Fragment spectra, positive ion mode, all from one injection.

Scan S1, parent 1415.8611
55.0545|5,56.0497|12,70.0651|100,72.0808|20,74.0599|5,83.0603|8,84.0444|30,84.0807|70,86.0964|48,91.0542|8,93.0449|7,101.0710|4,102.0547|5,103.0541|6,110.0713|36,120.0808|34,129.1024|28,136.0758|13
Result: Low-mass fragments fit 120.0808 C8H10N+, 110.0713 C5H8N3+, 86.0964 C5H12N+, 84.0807 C5H10N+, 70.0651 C4H8N+. Often a marker: 120.0808 (phenylalanine immonium), 110.0713 (histidine immonium), 86.0964 (leucine or isoleucine immonium); isomers are possible. Formula: undetermined. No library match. Observed at 5.2 min.

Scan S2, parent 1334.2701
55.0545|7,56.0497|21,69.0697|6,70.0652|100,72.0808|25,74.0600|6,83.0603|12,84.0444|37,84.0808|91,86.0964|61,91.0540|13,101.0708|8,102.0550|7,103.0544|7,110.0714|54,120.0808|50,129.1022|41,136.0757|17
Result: Low-mass fragments fit 120.0808 C8H10N+, 110.0714 C5H8N3+, 86.0964 C5H12N+, 84.0808 C5H10N+, 70.0652 C4H8N+. Often a marker: 120.0808 (phenylalanine immonium), 110.0714 (histidine immonium), 86.0964 (leucine or isoleucine immonium); isomers are possible. Formula: undetermined. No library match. Observed at 5.2 min.

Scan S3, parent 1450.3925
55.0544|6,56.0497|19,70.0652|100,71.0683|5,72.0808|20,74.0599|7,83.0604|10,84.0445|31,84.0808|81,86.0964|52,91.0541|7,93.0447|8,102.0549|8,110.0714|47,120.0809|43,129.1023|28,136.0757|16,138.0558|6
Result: Low-mass fragments fit 120.0809 C8H10N+, 110.0714 C5H8N3+, 86.0964 C5H12N+, 84.0808 C5H10N+, 70.0652 C4H8N+. Often a marker: 120.0809 (phenylalanine immonium), 110.0714 (histidine immonium), 86.0964 (leucine or isoleucine immonium); isomers are possible. Formula: undetermined. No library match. Observed at 5.2 min.

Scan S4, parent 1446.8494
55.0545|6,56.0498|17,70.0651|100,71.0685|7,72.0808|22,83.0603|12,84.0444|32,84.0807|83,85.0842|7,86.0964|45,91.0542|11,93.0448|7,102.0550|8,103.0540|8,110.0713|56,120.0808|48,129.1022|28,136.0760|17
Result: Low-mass fragments fit 120.0808 C8H10N+, 110.0713 C5H8N3+, 86.0964 C5H12N+, 84.0807 C5H10N+, 70.0651 C4H8N+. Often a marker: 120.0808 (phenylalanine immonium), 110.0713 (histidine immonium), 86.0964 (leucine or isoleucine immonium); isomers are possible. Formula: undetermined. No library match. Observed at 5.2 min.

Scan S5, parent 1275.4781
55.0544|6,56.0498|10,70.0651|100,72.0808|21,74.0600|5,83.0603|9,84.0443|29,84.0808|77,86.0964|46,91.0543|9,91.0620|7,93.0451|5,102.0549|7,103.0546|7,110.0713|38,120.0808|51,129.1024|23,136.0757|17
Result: Low-mass fragments fit 120.0808 C8H10N+, 110.0713 C5H8N3+, 86.0964 C5H12N+, 84.0808 C5H10N+, 70.0651 C4H8N+. Often a marker: 120.0808 (phenylalanine immonium), 110.0713 (histidine immonium), 86.0964 (leucine or isoleucine immonium); isomers are possible. Formula: undetermined. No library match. Observed at 5.2 min.

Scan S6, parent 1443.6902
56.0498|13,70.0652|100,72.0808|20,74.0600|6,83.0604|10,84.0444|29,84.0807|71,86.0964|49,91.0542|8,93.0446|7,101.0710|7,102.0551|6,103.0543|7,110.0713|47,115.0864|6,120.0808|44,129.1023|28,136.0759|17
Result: Low-mass fragments fit 120.0808 C8H10N+, 110.0713 C5H8N3+, 86.0964 C5H12N+, 84.0807 C5H10N+, 70.0652 C4H8N+. Often a marker: 120.0808 (phenylalanine immonium), 110.0713 (histidine immonium), 86.0964 (leucine or isoleucine immonium); isomers are possible. Formula: undetermined. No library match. Observed at 5.2 min.

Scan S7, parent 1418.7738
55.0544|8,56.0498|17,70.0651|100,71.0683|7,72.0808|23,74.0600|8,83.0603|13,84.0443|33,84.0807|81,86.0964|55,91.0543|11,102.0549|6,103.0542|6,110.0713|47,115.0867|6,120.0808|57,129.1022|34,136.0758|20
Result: Low-mass fragments fit 120.0808 C8H10N+, 110.0713 C5H8N3+, 86.0964 C5H12N+, 84.0807 C5H10N+, 70.0651 C4H8N+. Often a marker: 120.0808 (phenylalanine immonium), 110.0713 (histidine immonium), 86.0964 (leucine or isoleucine immonium); isomers are possible. Formula: undetermined. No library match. Observed at 5.2 min.

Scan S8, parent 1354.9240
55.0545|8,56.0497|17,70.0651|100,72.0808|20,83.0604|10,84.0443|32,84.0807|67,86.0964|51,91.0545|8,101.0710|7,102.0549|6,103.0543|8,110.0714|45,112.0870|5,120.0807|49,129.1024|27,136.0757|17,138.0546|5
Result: Low-mass fragments fit 120.0807 C8H10N+, 110.0714 C5H8N3+, 86.0964 C5H12N+, 84.0807 C5H10N+, 70.0651 C4H8N+. Often a marker: 120.0807 (phenylalanine immonium), 110.0714 (histidine immonium), 86.0964 (leucine or isoleucine immonium); isomers are possible. Formula: undetermined. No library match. Observed at 5.2 min.

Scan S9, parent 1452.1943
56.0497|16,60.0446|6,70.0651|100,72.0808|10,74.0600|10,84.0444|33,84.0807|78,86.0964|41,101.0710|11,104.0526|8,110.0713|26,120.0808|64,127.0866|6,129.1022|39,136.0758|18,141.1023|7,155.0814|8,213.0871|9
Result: Low-mass fragments fit 129.1022 C6H13N2O+, 120.0808 C8H10N+, 86.0964 C5H12N+, 84.0807 C5H10N+, 70.0651 C4H8N+. Often a marker: 120.0808 (phenylalanine immonium), 86.0964 (leucine or isoleucine immonium), 84.0807 (lysine or pipecolate immonium); isomers are possible. Formula: undetermined. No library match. Observed at 5.2 min.

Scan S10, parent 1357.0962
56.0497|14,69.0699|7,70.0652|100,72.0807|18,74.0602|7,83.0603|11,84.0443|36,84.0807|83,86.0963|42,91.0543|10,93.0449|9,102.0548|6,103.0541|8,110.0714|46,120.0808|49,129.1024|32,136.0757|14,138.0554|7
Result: Low-mass fragments fit 120.0808 C8H10N+, 110.0714 C5H8N3+, 86.0963 C5H12N+, 84.0807 C5H10N+, 70.0652 C4H8N+. Often a marker: 120.0808 (phenylalanine immonium), 110.0714 (histidine immonium), 86.0963 (leucine or isoleucine immonium); isomers are possible. Formula: undetermined. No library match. Observed at 5.3 min.

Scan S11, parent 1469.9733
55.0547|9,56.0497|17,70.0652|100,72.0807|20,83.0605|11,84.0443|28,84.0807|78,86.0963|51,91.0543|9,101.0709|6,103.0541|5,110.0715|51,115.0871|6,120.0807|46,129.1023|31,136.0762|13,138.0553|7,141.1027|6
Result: Low-mass fragments fit 120.0807 C8H10N+, 110.0715 C5H8N3+, 86.0963 C5H12N+, 84.0807 C5H10N+, 70.0652 C4H8N+. Often a marker: 120.0807 (phenylalanine immonium), 110.0715 (histidine immonium), 86.0963 (leucine or isoleucine immonium); isomers are possible. Formula: undetermined. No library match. Observed at 5.3 min.

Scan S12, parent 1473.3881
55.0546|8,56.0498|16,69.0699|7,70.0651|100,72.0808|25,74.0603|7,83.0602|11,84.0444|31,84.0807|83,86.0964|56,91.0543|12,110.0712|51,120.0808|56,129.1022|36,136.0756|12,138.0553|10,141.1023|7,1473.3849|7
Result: Low-mass fragments fit 120.0808 C8H10N+, 110.0712 C5H8N3+, 86.0964 C5H12N+, 84.0807 C5H10N+, 70.0651 C4H8N+. Often a marker: 120.0808 (phenylalanine immonium), 110.0712 (histidine immonium), 86.0964 (leucine or isoleucine immonium); isomers are possible. Formula: undetermined. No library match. Observed at 5.3 min.

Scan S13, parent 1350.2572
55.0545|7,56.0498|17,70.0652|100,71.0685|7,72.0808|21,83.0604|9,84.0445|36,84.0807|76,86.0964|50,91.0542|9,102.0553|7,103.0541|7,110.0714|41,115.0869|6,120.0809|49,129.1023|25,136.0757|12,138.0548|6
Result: Low-mass fragments fit 120.0809 C8H10N+, 110.0714 C5H8N3+, 86.0964 C5H12N+, 84.0807 C5H10N+, 70.0652 C4H8N+. Often a marker: 120.0809 (phenylalanine immonium), 110.0714 (histidine immonium), 86.0964 (leucine or isoleucine immonium); isomers are possible. Formula: undetermined. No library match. Observed at 5.3 min.

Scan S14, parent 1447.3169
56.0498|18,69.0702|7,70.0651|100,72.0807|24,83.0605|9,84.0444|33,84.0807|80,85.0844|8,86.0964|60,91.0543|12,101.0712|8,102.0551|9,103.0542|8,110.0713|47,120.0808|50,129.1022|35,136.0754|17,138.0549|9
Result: Low-mass fragments fit 120.0808 C8H10N+, 110.0713 C5H8N3+, 86.0964 C5H12N+, 84.0807 C5H10N+, 70.0651 C4H8N+. Often a marker: 120.0808 (phenylalanine immonium), 110.0713 (histidine immonium), 86.0964 (leucine or isoleucine immonium); isomers are possible. Formula: undetermined. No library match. Observed at 5.3 min.

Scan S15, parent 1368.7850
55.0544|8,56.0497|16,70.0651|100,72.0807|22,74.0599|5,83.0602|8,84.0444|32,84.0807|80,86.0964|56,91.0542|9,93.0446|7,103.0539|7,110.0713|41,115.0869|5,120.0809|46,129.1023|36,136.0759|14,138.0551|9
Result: Low-mass fragments fit 120.0809 C8H10N+, 110.0713 C5H8N3+, 86.0964 C5H12N+, 84.0807 C5H10N+, 70.0651 C4H8N+. Often a marker: 120.0809 (phenylalanine immonium), 110.0713 (histidine immonium), 86.0964 (leucine or isoleucine immonium); isomers are possible. Formula: undetermined. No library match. Observed at 5.3 min.

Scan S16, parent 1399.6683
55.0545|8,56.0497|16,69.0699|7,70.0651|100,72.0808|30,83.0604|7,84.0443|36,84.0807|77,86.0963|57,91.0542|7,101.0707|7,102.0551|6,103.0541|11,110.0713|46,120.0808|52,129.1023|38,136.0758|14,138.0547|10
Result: Likely formula C35H49N5O8S ([2M+H]+, ion C70H99N10O16S2+). Another ion of the same compound would help confirm this. Observed at 5.3 min.

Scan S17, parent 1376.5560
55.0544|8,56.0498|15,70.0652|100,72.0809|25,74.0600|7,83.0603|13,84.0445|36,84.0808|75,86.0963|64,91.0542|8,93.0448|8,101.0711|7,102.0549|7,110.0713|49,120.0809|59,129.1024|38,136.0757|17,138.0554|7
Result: Low-mass fragments fit 120.0809 C8H10N+, 110.0713 C5H8N3+, 86.0963 C5H12N+, 84.0808 C5H10N+, 70.0652 C4H8N+. Often a marker: 120.0809 (phenylalanine immonium), 110.0713 (histidine immonium), 86.0963 (leucine or isoleucine immonium); isomers are possible. Formula: undetermined. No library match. Observed at 5.3 min.

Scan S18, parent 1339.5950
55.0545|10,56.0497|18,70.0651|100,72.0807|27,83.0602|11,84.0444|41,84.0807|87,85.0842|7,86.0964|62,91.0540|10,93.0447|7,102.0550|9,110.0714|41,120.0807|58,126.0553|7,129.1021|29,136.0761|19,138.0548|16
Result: Low-mass fragments fit 120.0807 C8H10N+, 110.0714 C5H8N3+, 86.0964 C5H12N+, 84.0807 C5H10N+, 70.0651 C4H8N+. Often a marker: 120.0807 (phenylalanine immonium), 110.0714 (histidine immonium), 86.0964 (leucine or isoleucine immonium); isomers are possible. Formula: undetermined. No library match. Observed at 5.3 min.

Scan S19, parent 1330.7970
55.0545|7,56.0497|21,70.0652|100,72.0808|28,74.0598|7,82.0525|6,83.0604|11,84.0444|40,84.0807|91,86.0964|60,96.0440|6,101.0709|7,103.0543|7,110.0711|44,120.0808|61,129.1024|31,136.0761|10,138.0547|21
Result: Low-mass fragments fit 120.0808 C8H10N+, 110.0711 C5H8N3+, 86.0964 C5H12N+, 84.0807 C5H10N+, 70.0652 C4H8N+. Often a marker: 120.0808 (phenylalanine immonium), 110.0711 (histidine immonium), 86.0964 (leucine or isoleucine immonium); isomers are possible. Formula: undetermined. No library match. Observed at 5.3 min.

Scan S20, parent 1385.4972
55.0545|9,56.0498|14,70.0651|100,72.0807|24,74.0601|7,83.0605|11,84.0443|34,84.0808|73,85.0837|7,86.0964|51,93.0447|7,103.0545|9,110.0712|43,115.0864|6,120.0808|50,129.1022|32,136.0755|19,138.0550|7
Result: Low-mass fragments fit 120.0808 C8H10N+, 110.0712 C5H8N3+, 86.0964 C5H12N+, 84.0808 C5H10N+, 70.0651 C4H8N+. Often a marker: 120.0808 (phenylalanine immonium), 110.0712 (histidine immonium), 86.0964 (leucine or isoleucine immonium); isomers are possible. Formula: undetermined. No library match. Observed at 5.3 min.

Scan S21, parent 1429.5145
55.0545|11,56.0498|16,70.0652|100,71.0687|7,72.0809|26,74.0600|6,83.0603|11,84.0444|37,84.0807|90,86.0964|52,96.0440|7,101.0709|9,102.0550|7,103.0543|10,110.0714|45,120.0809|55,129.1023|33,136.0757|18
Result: Low-mass fragments fit 120.0809 C8H10N+, 110.0714 C5H8N3+, 86.0964 C5H12N+, 84.0807 C5H10N+, 70.0652 C4H8N+. Often a marker: 120.0809 (phenylalanine immonium), 110.0714 (histidine immonium), 86.0964 (leucine or isoleucine immonium); isomers are possible. Formula: undetermined. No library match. Observed at 5.3 min.

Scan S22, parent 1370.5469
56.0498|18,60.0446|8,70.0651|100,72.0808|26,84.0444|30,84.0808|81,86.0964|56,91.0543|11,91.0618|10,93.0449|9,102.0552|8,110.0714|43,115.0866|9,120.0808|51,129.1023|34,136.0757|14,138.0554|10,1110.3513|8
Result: Low-mass fragments fit 120.0808 C8H10N+, 110.0714 C5H8N3+, 86.0964 C5H12N+, 84.0808 C5H10N+, 70.0651 C4H8N+. Often a marker: 120.0808 (phenylalanine immonium), 110.0714 (histidine immonium), 86.0964 (leucine or isoleucine immonium); isomers are possible. Formula: undetermined. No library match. Observed at 5.3 min.

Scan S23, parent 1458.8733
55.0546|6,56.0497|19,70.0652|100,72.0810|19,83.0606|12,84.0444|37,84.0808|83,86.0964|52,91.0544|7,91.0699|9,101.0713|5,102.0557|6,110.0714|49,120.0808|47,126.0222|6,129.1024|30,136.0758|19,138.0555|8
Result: Low-mass fragments fit 120.0808 C8H10N+, 110.0714 C5H8N3+, 86.0964 C5H12N+, 84.0808 C5H10N+, 70.0652 C4H8N+. Often a marker: 120.0808 (phenylalanine immonium), 110.0714 (histidine immonium), 86.0964 (leucine or isoleucine immonium); isomers are possible. Formula: undetermined. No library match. Observed at 5.3 min.

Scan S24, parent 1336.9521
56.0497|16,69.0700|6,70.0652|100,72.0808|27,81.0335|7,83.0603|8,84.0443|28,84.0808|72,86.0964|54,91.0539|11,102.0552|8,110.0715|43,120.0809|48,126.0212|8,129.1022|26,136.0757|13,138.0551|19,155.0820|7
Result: Low-mass fragments fit 120.0809 C8H10N+, 110.0715 C5H8N3+, 86.0964 C5H12N+, 84.0808 C5H10N+, 70.0652 C4H8N+. Often a marker: 120.0809 (phenylalanine immonium), 110.0715 (histidine immonium), 86.0964 (leucine or isoleucine immonium); isomers are possible. Formula: undetermined. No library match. Observed at 5.3 min.

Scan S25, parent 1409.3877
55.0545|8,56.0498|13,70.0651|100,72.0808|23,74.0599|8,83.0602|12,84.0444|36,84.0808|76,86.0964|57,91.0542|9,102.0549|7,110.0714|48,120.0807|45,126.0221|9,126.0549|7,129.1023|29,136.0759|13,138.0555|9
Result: Low-mass fragments fit 120.0807 C8H10N+, 110.0714 C5H8N3+, 86.0964 C5H12N+, 84.0808 C5H10N+, 70.0651 C4H8N+. Often a marker: 120.0807 (phenylalanine immonium), 110.0714 (histidine immonium), 86.0964 (leucine or isoleucine immonium); isomers are possible. Formula: undetermined. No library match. Observed at 5.3 min.

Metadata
Organism or sample type: Mus musculus
MS platform: Q Exactive
Run details: material: blood serum; extract: 70% methanol
Title: BAAT knockout mouse metabolome
